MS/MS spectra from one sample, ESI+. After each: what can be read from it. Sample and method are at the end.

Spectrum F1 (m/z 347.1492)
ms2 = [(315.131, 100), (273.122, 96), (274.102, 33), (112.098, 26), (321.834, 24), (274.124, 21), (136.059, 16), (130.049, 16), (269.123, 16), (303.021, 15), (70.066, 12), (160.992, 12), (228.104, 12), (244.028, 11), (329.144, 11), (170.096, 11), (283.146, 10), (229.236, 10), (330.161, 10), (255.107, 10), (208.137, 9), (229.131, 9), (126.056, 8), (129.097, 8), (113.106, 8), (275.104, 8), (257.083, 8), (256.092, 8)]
Low-mass fragments fit 126.056 C6H8NO2+, 113.106 C6H13N2+, 70.066 C4H8N+. No confident formula. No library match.

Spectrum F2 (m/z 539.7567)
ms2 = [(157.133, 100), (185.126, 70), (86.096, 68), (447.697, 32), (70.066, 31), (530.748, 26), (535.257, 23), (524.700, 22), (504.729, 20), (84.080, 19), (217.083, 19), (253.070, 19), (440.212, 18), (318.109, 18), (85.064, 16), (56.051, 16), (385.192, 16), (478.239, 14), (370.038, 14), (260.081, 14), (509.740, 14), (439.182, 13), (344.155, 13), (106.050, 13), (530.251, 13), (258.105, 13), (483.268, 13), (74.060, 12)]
Low-mass fragments fit 106.050 C3H8NO3+, 86.096 C5H12N+, 84.080 C5H10N+, 74.060 C3H8NO+, 70.066 C4H8N+. Commonly read as 86.096 (leucine or isoleucine immonium), 84.080 (lysine or pipecolate immonium), 70.066 (proline immonium), though other structures fit. No confident formula. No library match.

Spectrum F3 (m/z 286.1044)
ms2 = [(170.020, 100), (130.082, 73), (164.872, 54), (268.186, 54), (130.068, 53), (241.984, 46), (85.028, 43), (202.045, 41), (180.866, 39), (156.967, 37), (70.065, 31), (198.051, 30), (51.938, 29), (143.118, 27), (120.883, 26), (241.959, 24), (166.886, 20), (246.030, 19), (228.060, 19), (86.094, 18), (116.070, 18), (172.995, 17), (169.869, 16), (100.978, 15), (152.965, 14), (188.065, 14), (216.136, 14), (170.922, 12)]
Low-mass fragments fit 116.070 C5H10NO2+, 85.028 C4H5O2+, 70.065 C4H8N+. Commonly read as 70.065 (proline immonium), though other structures fit. No confident formula. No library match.

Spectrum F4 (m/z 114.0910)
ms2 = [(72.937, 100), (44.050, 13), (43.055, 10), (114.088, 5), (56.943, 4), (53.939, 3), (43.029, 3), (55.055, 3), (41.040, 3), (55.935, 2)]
Best ion formula, uncertain: C6H12NO+. The call may need more than this one scan. Some main peaks are unassigned, so the spectrum may be mixed.

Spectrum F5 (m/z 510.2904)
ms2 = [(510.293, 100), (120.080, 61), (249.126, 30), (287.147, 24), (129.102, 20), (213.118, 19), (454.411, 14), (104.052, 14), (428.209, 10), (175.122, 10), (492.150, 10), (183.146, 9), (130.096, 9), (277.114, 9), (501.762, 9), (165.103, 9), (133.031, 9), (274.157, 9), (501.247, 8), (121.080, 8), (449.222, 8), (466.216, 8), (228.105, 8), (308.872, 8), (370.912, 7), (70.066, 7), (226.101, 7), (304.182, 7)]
Low-mass fragments fit 130.096 C5H12N3O+, 120.080 C8H10N+, 70.066 C4H8N+. Commonly read as 120.080 (phenylalanine immonium), though other structures fit. No confident formula. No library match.

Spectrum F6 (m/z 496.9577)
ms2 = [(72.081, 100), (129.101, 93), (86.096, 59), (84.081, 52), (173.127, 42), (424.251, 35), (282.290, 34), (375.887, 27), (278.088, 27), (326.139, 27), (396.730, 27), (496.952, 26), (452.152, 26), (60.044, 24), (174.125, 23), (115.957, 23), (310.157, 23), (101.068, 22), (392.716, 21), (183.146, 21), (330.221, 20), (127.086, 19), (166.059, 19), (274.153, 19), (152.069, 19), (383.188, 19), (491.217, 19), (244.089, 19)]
Low-mass fragments fit 86.096 C5H12N+, 84.081 C5H10N+, 72.081 C4H10N+, 60.044 C2H6NO+. Commonly read as 86.096 (leucine or isoleucine immonium), 84.081 (lysine or pipecolate immonium), though other structures fit. No confident formula. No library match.

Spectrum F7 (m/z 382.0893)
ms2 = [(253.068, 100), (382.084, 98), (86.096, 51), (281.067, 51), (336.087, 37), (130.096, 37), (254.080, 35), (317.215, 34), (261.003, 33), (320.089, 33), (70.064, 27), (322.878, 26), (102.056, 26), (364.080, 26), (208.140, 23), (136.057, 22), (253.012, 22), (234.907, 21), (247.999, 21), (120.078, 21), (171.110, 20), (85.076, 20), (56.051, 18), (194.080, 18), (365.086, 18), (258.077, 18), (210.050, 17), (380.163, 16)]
Losses from the precursor: H2O to 364.080. Low-mass fragments fit 130.096 C5H12N3O+, 86.096 C5H12N+, 85.076 C4H9N2+, 70.064 C4H8N+. Commonly read as 86.096 (leucine or isoleucine immonium), 70.064 (proline immonium), though other structures fit. No confident formula. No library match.

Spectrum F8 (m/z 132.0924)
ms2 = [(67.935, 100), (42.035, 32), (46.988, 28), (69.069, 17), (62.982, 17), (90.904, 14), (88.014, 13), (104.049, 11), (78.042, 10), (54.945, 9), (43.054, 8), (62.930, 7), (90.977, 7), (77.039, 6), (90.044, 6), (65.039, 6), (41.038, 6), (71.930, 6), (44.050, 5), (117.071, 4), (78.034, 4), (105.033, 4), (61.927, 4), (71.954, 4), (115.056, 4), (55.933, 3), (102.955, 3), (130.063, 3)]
Low-mass fragments fit 77.039 C6H5+, 69.069 C5H9+, 65.039 C5H5+. No confident formula. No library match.

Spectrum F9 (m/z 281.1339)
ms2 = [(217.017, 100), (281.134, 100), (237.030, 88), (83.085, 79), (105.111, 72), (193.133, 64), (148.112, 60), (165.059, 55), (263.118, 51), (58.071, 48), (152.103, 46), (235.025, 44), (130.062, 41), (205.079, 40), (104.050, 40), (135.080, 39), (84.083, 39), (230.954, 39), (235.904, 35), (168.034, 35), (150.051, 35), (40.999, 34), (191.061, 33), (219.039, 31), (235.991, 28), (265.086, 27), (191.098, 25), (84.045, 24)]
Low-mass fragments fit 148.112 C10H14N+, 104.050 C7H6N+, 84.045 C4H6NO+, 83.085 C6H11+. Commonly read as 84.045 (glutamate or glutamine fragment), though other structures fit. No confident formula. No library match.

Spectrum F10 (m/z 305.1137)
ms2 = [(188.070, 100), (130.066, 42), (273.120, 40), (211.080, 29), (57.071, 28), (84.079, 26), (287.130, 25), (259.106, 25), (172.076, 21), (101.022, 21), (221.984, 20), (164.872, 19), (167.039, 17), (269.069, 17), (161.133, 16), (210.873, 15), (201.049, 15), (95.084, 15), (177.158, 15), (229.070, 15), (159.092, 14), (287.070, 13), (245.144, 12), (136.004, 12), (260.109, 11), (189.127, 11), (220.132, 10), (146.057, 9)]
Likely formula C15H16N2O5 ([M+H]+, ion C15H17N2O5+).

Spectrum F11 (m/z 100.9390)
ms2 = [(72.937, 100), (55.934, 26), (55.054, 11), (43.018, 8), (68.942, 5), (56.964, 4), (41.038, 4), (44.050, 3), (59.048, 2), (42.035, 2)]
Likely inorganic or metal-containing ion.

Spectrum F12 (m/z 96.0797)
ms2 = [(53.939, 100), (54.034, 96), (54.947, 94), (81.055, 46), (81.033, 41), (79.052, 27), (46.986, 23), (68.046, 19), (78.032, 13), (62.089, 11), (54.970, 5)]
Losses from the precursor: NH3 to 79.052. Low-mass fragments fit 54.034 C3H4N+. No confident formula. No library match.

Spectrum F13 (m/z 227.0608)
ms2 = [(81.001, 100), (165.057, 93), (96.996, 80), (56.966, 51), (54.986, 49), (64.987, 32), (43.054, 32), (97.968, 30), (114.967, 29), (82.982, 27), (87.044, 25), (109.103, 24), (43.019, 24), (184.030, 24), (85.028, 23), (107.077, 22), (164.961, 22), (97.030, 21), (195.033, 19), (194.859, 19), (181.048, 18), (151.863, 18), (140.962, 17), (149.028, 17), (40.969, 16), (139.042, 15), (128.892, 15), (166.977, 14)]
Low-mass fragments fit 43.019 C2H3O+. No confident formula. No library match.

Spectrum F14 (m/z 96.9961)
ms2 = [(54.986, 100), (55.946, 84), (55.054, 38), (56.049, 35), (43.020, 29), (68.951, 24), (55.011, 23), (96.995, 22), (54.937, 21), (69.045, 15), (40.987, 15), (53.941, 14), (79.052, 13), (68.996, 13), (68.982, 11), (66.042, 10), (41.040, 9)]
Likely inorganic or metal-containing ion.

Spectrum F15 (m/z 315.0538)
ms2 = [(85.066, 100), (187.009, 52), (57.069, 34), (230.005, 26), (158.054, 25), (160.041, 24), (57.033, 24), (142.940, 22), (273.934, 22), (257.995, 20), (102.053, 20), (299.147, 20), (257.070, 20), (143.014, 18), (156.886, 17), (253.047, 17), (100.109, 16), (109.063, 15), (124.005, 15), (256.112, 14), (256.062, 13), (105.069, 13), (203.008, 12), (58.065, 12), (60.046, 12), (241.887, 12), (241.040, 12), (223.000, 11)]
Low-mass fragments fit 85.066 C5H9O+, 58.065 C3H8N+, 57.069 C4H9+, 57.033 C3H5O+. No confident formula. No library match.

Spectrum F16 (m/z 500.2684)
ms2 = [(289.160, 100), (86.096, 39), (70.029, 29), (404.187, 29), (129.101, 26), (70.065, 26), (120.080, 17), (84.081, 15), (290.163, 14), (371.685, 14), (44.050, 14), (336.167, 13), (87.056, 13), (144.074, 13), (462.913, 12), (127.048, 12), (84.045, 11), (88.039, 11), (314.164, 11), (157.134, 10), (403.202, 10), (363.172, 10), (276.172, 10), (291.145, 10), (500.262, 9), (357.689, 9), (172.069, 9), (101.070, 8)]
Low-mass fragments fit 157.134 C8H17N2O+, 101.070 C4H9N2O+, 88.039 C3H6NO2+, 87.056 C3H7N2O+, 86.096 C5H12N+, 84.081 C5H10N+, 84.045 C4H6NO+, 70.065 C4H8N+, 70.029 C3H4NO+, 44.050 C2H6N+. Commonly read as 86.096 (leucine or isoleucine immonium), 70.065 (proline immonium), though other structures fit. No confident formula. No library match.

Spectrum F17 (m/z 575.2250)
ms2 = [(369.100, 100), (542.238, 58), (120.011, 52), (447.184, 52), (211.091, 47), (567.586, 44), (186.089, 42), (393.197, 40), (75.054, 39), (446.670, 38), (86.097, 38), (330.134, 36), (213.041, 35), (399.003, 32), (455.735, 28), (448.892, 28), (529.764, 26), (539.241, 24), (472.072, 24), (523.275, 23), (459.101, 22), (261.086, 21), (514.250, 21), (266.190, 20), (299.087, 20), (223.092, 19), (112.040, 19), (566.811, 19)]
Low-mass fragments fit 112.040 C5H6NO2+, 86.097 C5H12N+, 75.054 C2H7N2O+. Commonly read as 86.097 (leucine or isoleucine immonium), though other structures fit. No confident formula. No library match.

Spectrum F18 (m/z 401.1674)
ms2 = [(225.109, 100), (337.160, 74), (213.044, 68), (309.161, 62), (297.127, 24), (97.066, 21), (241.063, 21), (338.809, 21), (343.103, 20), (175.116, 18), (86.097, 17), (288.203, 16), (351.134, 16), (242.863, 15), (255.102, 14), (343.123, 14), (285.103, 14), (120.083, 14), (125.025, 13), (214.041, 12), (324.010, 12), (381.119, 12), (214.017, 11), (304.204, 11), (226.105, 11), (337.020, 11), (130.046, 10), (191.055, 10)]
Low-mass fragments fit 97.066 C6H9O+, 86.097 C5H12N+. Commonly read as 86.097 (leucine or isoleucine immonium), though other structures fit. No confident formula. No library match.

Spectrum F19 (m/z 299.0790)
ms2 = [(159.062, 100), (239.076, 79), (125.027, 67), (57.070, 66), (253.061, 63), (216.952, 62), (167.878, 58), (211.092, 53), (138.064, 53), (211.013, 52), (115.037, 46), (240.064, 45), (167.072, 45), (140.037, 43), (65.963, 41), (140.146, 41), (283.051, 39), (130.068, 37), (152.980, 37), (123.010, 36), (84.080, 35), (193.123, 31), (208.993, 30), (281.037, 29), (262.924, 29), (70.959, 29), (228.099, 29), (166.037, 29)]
Low-mass fragments fit 84.080 C5H10N+, 57.070 C4H9+. Commonly read as 84.080 (lysine or pipecolate immonium), though other structures fit. No confident formula. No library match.

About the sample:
Source: Homo sapiens
MS platform: 6545 Q-TOF LC/MS
Study: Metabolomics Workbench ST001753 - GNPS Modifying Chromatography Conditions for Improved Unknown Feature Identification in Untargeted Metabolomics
